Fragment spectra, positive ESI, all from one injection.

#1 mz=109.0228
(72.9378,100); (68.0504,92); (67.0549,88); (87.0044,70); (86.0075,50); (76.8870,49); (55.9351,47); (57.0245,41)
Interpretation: Likely inorganic or metal-containing ion. This scan alone may not settle the call. Retention time: 637 s.

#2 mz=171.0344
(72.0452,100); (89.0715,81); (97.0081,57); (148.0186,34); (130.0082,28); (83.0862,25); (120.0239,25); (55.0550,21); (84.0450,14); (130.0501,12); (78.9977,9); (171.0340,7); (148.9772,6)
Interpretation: Fragments with one fitting formula: 84.0450 C4H6NO+, 55.0550 C4H7+. No confident formula. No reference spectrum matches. Retention time: 635 s.

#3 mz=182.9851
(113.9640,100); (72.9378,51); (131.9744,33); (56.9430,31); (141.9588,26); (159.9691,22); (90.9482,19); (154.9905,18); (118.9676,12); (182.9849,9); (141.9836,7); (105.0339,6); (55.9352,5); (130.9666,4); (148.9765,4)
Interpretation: Likely inorganic or metal-containing ion. Retention time: 634 s.

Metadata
Acquired on: Q Exactive
Study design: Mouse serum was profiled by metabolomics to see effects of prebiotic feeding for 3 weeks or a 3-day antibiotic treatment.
Run type: pooled QC
Title: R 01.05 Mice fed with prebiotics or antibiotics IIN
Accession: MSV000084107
